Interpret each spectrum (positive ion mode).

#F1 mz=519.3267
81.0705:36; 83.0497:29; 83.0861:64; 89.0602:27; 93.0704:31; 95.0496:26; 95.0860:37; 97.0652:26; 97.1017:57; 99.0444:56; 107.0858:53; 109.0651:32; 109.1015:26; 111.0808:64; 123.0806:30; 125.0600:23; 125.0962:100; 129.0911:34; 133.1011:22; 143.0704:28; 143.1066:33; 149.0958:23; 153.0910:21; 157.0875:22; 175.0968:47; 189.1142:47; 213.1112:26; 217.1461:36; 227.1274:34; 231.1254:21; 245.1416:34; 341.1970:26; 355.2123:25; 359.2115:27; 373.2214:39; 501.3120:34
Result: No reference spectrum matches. Candidate ion formulas, none certain: C25H47N2O9+ (96% of fragment height). Fragments with one fitting formula: 143.1066 C8H15O2+, 143.0704 C7H11O3+, 133.1011 C10H13+, 129.0911 C7H13O2+, 125.0600 C7H9O2+, 111.0808 C7H11O+, 109.1015 C8H13+, 109.0651 C7H9O+, 107.0858 C8H11+, 99.0444 C5H7O2+, 97.1017 C7H13+, 97.0652 C6H9O+, 95.0860 C7H11+, 95.0496 C6H7O+, 93.0704 C7H9+, 89.0602 C4H9O2+, 83.0861 C6H11+, 83.0497 C5H7O+, 81.0705 C6H9+. Retention time: 4.3 min.

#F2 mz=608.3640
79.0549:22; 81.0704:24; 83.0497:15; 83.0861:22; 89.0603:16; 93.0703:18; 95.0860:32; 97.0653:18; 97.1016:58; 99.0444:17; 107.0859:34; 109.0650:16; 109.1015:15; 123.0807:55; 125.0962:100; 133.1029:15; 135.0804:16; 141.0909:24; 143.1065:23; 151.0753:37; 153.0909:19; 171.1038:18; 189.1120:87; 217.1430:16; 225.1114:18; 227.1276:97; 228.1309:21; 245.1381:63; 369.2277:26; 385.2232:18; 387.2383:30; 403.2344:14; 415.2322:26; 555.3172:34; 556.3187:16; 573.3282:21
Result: Tentative composition C29H54NO12+. Retention time: 4.3 min.
Peaks: 573.3282: C29H49O11+ (H2O + NH3 lost) | 555.3172: C29H47O10+ (2 H2O + NH3 lost) | 415.2322: C21H35O8+ | 403.2344: C20H35O8+ | 387.2383: C20H35O7+ | 385.2232: C20H33O7+ | 369.2277: C20H33O6+ | 245.1381: C12H21O5+ | 227.1276: C12H19O4+ | 225.1114: C12H17O4+ | 217.1430: C11H21O4+ | 189.1120: C9H17O4+ | 171.1038: C12H13N+• | 153.0909: C9H13O2+ | 151.0753: C9H11O2+ | 143.1065: C8H15O2+ | 141.0909: C8H13O2+ | 109.1015: C8H13+ | 109.0650: C7H9O+ | 107.0859: C8H11+ | 99.0444: C5H7O2+ | 97.1016: C7H13+ | 97.0653: C6H9O+ | 95.0860: C7H11+ | 93.0703: C7H9+ | 89.0603: C4H9O2+ | 83.0861: C6H11+ | 83.0497: C5H7O+ | 81.0704: C6H9+ | 79.0549: C6H7+

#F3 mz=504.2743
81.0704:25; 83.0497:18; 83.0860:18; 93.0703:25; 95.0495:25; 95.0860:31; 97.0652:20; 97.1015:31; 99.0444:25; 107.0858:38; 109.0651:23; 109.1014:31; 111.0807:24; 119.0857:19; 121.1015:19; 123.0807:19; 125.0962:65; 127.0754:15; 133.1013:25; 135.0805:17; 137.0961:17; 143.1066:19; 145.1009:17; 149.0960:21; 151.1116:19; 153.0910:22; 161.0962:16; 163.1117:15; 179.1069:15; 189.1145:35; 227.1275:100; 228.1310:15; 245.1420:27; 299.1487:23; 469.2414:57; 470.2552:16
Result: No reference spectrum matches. Formula: undetermined. Fragments with one fitting formula: 163.1117 C11H15O+, 151.1116 C10H15O+, 149.0960 C10H13O+, 145.1009 C11H13+, 143.1066 C8H15O2+, 137.0961 C9H13O+, 133.1013 C10H13+, 127.0754 C7H11O2+, 121.1015 C9H13+, 119.0857 C9H11+, 111.0807 C7H11O+, 109.1014 C8H13+, 109.0651 C7H9O+, 107.0858 C8H11+, 99.0444 C5H7O2+, 97.1015 C7H13+, 97.0652 C6H9O+, 95.0860 C7H11+, 95.0495 C6H7O+, 93.0703 C7H9+, 83.0860 C6H11+, 83.0497 C5H7O+, 81.0704 C6H9+. Retention time: 4.3 min.

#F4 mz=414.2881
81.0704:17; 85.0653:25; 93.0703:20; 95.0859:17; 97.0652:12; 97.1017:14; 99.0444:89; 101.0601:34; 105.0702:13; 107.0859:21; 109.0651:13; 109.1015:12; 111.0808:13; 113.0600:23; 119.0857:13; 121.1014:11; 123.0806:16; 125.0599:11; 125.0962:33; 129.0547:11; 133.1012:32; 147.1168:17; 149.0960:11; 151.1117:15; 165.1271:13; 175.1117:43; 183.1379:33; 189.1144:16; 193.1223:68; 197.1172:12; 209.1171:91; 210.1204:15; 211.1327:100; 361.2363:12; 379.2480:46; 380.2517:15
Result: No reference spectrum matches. Formula: undetermined. Fragments with one fitting formula: 151.1117 C10H15O+, 149.0960 C10H13O+, 147.1168 C11H15+, 133.1012 C10H13+, 129.0547 C6H9O3+, 125.0599 C7H9O2+, 121.1014 C9H13+, 119.0857 C9H11+, 113.0600 C6H9O2+, 111.0808 C7H11O+, 109.1015 C8H13+, 109.0651 C7H9O+, 107.0859 C8H11+, 105.0702 C8H9+, 101.0601 C5H9O2+, 99.0444 C5H7O2+, 97.1017 C7H13+, 97.0652 C6H9O+, 95.0859 C7H11+, 93.0703 C7H9+, 85.0653 C5H9O+, 81.0704 C6H9+. Retention time: 4.3 min.

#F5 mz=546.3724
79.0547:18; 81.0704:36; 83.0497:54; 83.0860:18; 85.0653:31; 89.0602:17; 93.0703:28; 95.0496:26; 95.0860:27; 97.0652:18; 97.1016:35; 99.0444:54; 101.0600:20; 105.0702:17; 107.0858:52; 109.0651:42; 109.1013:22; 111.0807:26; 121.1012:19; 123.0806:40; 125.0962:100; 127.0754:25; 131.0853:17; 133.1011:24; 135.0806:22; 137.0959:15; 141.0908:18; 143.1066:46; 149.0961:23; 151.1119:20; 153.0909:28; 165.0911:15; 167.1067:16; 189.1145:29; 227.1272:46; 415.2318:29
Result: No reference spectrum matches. Formula: undetermined. Fragments with one fitting formula: 151.1119 C10H15O+, 149.0961 C10H13O+, 143.1066 C8H15O2+, 133.1011 C10H13+, 131.0853 C10H11+, 127.0754 C7H11O2+, 121.1012 C9H13+, 111.0807 C7H11O+, 109.1013 C8H13+, 109.0651 C7H9O+, 107.0858 C8H11+, 105.0702 C8H9+, 101.0600 C5H9O2+, 99.0444 C5H7O2+, 97.1016 C7H13+, 97.0652 C6H9O+, 95.0860 C7H11+, 95.0496 C6H7O+, 93.0703 C7H9+, 89.0602 C4H9O2+, 85.0653 C5H9O+, 83.0860 C6H11+, 83.0497 C5H7O+, 81.0704 C6H9+, 79.0547 C6H7+. Retention time: 4.3 min.

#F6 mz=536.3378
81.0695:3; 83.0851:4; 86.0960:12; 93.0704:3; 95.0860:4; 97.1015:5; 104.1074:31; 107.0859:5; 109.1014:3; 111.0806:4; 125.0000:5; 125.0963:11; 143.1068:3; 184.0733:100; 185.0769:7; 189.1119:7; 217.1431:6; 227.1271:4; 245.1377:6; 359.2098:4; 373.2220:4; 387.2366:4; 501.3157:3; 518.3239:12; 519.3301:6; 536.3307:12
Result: A weak lead: LPC 18:2;O, C26H50NO8P, [M+H]+. Retention time: 4.3 min.
Peaks: 536.3307: C26H51NO8P+ (precursor) | 518.3239: C26H49NO7P+ (H2O lost) | 245.1377: C12H21O5+ | 217.1431: C11H21O4+ | 189.1119: C9H17O4+ | 184.0733: C5H15NO4P+ | 125.0000: C2H6O4P+ | 107.0859: C8H11+ | 104.1074: C5H14NO+ | 97.1015: C7H13+ | 86.0960: C5H12N+

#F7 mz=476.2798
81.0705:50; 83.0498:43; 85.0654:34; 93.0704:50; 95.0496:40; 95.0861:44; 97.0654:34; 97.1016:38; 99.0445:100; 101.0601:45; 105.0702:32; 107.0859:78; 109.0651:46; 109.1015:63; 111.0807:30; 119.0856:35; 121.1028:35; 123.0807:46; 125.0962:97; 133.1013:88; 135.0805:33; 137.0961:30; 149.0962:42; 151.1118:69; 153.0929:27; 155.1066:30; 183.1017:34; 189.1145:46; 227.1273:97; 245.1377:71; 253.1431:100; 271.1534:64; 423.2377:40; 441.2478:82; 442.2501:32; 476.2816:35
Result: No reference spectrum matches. Formula: undetermined. Fragments with one fitting formula: 155.1066 C9H15O2+, 151.1118 C10H15O+, 149.0962 C10H13O+, 137.0961 C9H13O+, 133.1013 C10H13+, 119.0856 C9H11+, 111.0807 C7H11O+, 109.1015 C8H13+, 109.0651 C7H9O+, 107.0859 C8H11+, 105.0702 C8H9+, 101.0601 C5H9O2+, 99.0445 C5H7O2+, 97.1016 C7H13+, 97.0654 C6H9O+, 95.0861 C7H11+, 95.0496 C6H7O+, 93.0704 C7H9+, 85.0654 C5H9O+, 83.0498 C5H7O+, 81.0705 C6H9+. Retention time: 4.4 min.

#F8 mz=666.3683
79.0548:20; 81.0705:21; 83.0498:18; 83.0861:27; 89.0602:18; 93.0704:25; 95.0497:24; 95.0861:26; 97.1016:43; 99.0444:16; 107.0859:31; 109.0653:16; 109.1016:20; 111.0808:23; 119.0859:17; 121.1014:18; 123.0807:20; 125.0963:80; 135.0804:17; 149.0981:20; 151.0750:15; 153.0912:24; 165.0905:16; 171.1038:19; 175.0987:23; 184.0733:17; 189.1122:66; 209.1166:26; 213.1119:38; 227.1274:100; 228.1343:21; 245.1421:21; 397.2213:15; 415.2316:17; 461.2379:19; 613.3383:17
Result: Tentative composition C31H56NO14+. Retention time: 4.4 min.
Peaks: 461.2379: C22H37O10+ | 415.2316: C21H35O8+ | 397.2213: C21H33O7+ | 245.1421: C15H19NO2+• | 227.1274: C12H19O4+ | 213.1119: C11H17O4+ | 209.1166: C12H17O3+ | 189.1122: C9H17O4+ | 184.0733: C9H12O4+• | 175.0987: C11H13NO+• | 171.1038: C12H13N+• | 165.0905: C10H13O2+ | 153.0912: C9H13O2+ | 151.0750: C9H11O2+ | 121.1014: C9H13+ | 119.0859: C9H11+ | 111.0808: C7H11O+ | 109.1016: C8H13+ | 109.0653: C7H9O+ | 107.0859: C8H11+ | 99.0444: C5H7O2+ | 97.1016: C7H13+ | 95.0861: C7H11+ | 95.0497: C6H7O+ | 93.0704: C7H9+ | 89.0602: C4H9O2+ | 83.0861: C6H11+ | 83.0498: C5H7O+ | 81.0705: C6H9+ | 79.0548: C6H7+

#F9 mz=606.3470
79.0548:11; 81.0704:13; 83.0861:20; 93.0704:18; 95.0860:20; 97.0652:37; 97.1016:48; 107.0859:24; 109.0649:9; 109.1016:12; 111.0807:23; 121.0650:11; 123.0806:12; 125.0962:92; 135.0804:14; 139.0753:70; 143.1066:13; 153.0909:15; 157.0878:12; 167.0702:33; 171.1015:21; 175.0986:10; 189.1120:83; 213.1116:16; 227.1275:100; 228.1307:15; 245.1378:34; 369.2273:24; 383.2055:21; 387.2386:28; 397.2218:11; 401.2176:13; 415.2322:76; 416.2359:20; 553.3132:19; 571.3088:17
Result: Tentative composition C29H52NO12+. Retention time: 4.4 min.
Peaks: 415.2322: C21H35O8+ | 401.2176: C20H33O8+ | 397.2218: C21H33O7+ | 387.2386: C20H35O7+ | 383.2055: C20H31O7+ | 369.2273: C20H33O6+ | 245.1378: C12H21O5+ | 227.1275: C12H19O4+ | 213.1116: C11H17O4+ | 189.1120: C9H17O4+ | 175.0986: C11H13NO+• | 171.1015: C9H15O3+ | 167.0702: C9H11O3+ | 157.0878: C11H11N+• | 153.0909: C9H13O2+ | 143.1066: C8H15O2+ | 139.0753: C8H11O2+ | 121.0650: C8H9O+ | 111.0807: C7H11O+ | 109.1016: C8H13+ | 109.0649: C7H9O+ | 107.0859: C8H11+ | 97.1016: C7H13+ | 97.0652: C6H9O+ | 95.0860: C7H11+ | 93.0704: C7H9+ | 83.0861: C6H11+ | 81.0704: C6H9+ | 79.0548: C6H7+

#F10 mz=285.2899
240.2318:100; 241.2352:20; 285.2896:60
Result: Likely N-[3-(Dimethylamino)propyl]dodecanamide, CCCCCCCCCCCC(=O)NCCCN(C)C or a close isomer (C17H36N2O, [M+H]+). Likely class: Fatty Acyls. Retention time: 4.4 min.
Peaks: 285.2896: C17H37N2O+ (precursor) | 240.2318: C15H30NO+ (C2H7N lost)
Chance of each structure for C17H36N2O [M+H]+: 0.90 N-[3-(Dimethylamino)propyl]dodecanamide, CCCCCCCCCCCC(=O)NCCCN(C)C | 0.10 something else

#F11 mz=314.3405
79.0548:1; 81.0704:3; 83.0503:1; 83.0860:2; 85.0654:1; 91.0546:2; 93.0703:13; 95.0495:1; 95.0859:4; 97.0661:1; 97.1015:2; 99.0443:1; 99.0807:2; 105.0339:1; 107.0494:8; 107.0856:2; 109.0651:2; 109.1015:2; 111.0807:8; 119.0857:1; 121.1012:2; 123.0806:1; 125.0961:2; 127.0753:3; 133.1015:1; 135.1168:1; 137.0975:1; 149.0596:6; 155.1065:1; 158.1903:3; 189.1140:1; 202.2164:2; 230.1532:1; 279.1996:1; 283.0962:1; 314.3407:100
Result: The ion is C20H44NO+. This scan alone may not settle the call. Retention time: 4.4 min.

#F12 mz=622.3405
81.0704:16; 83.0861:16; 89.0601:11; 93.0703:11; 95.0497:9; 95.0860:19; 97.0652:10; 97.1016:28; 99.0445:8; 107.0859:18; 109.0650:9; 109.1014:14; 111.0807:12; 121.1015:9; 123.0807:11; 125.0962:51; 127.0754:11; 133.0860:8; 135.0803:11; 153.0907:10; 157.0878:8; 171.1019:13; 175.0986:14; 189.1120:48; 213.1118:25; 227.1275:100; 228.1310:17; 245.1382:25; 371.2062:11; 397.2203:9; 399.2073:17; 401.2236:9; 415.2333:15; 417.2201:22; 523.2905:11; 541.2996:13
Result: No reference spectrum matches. Formula: undetermined. Fragments with one fitting formula: 171.1019 C9H15O3+, 133.0860 C6H13O3+, 127.0754 C7H11O2+, 121.1015 C9H13+, 111.0807 C7H11O+, 109.1014 C8H13+, 109.0650 C7H9O+, 107.0859 C8H11+, 99.0445 C5H7O2+, 97.1016 C7H13+, 97.0652 C6H9O+, 95.0860 C7H11+, 95.0497 C6H7O+, 93.0703 C7H9+, 89.0601 C4H9O2+, 83.0861 C6H11+, 81.0704 C6H9+. Retention time: 4.4 min.

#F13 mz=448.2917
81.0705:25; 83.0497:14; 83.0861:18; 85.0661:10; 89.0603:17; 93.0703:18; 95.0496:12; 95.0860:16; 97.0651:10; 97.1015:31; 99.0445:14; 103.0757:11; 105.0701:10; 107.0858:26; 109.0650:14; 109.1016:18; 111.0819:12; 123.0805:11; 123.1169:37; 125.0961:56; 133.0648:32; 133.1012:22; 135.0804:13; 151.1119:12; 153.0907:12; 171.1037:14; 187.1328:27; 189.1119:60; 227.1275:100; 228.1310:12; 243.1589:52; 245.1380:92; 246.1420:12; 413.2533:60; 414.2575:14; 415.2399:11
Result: Tentative composition C22H42NO8+. Retention time: 4.4 min.
Peaks: 413.2533: C22H37O7+ (H2O + NH3 lost) | 245.1380: C12H21O5+ | 243.1589: C13H23O4+ | 227.1275: C12H19O4+ | 189.1119: C9H17O4+ | 187.1328: C10H19O3+ | 171.1037: C12H13N+• | 153.0907: C9H13O2+ | 151.1119: C10H15O+ | 133.1012: C10H13+ | 133.0648: C9H9O+ | 123.1169: C9H15+ | 109.1016: C8H13+ | 109.0650: C7H9O+ | 107.0858: C8H11+ | 105.0701: C8H9+ | 103.0757: C5H11O2+ | 99.0445: C5H7O2+ | 97.1015: C7H13+ | 97.0651: C6H9O+ | 95.0860: C7H11+ | 95.0496: C6H7O+ | 93.0703: C7H9+ | 89.0603: C4H9O2+ | 83.0861: C6H11+ | 83.0497: C5H7O+ | 81.0705: C6H9+

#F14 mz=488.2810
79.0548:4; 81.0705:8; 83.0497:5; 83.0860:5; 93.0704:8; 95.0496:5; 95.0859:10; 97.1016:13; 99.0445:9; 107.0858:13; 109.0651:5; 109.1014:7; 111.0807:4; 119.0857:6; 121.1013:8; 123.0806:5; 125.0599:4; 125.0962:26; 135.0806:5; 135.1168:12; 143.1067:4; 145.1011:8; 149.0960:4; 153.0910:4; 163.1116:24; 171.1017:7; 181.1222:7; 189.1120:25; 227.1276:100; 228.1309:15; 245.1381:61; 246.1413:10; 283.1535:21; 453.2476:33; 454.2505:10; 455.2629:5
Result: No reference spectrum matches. Formula: undetermined. Fragments with one fitting formula: 171.1017 C9H15O3+, 163.1116 C11H15O+, 145.1011 C11H13+, 135.1168 C10H15+, 121.1013 C9H13+, 119.0857 C9H11+, 109.1014 C8H13+, 109.0651 C7H9O+, 107.0858 C8H11+, 99.0445 C5H7O2+, 97.1016 C7H13+, 95.0859 C7H11+, 93.0704 C7H9+, 83.0860 C6H11+, 83.0497 C5H7O+, 81.0705 C6H9+. Retention time: 4.4 min.

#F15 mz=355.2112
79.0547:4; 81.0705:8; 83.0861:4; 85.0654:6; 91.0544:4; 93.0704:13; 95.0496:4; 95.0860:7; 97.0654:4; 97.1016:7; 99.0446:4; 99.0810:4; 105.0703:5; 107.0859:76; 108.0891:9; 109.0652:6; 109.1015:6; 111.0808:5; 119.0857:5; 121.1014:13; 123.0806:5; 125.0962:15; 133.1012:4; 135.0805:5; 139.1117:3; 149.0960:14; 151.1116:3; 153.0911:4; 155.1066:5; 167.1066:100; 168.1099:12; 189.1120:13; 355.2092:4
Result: Ion C19H31O6+, likely [M+H]+ of C19H30O6; structure open. Retention time: 4.4 min.
Peaks: 355.2092: C19H31O6+ (precursor) | 189.1120: C9H17O4+ | 167.1066: C10H15O2+ | 155.1066: C9H15O2+ | 153.0911: C9H13O2+ | 149.0960: C10H13O+ | 121.1014: C9H13+ | 119.0857: C9H11+ | 111.0808: C7H11O+ | 109.1015: C8H13+ | 109.0652: C7H9O+ | 107.0859: C8H11+ | 105.0703: C8H9+ | 99.0446: C5H7O2+ | 97.1016: C7H13+ | 95.0860: C7H11+ | 95.0496: C6H7O+ | 93.0704: C7H9+ | 85.0654: C5H9O+ | 83.0861: C6H11+ | 81.0705: C6H9+

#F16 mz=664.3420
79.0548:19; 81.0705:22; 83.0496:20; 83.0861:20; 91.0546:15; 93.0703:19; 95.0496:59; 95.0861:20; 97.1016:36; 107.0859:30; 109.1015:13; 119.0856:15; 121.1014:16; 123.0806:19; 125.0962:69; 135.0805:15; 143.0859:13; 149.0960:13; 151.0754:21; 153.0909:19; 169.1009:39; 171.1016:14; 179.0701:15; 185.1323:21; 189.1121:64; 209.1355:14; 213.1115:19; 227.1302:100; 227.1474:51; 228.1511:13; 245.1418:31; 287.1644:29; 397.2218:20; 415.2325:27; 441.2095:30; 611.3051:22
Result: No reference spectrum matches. Formula: undetermined. Fragments with one fitting formula: 171.1016 C9H15O3+, 169.1009 C13H13+, 149.0960 C10H13O+, 143.0859 C11H11+, 121.1014 C9H13+, 119.0856 C9H11+, 109.1015 C8H13+, 107.0859 C8H11+, 97.1016 C7H13+, 95.0861 C7H11+, 95.0496 C6H7O+, 93.0703 C7H9+, 91.0546 C7H7+, 83.0861 C6H11+, 83.0496 C5H7O+, 81.0705 C6H9+, 79.0548 C6H7+. Retention time: 4.4 min.

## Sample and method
Listed for the study as a whole: Homo sapiens, environmental samples
Acquired on: Orbitrap (Q-Exactive)
Study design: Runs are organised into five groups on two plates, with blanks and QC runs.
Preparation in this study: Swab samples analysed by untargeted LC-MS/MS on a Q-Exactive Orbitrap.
Material: swab
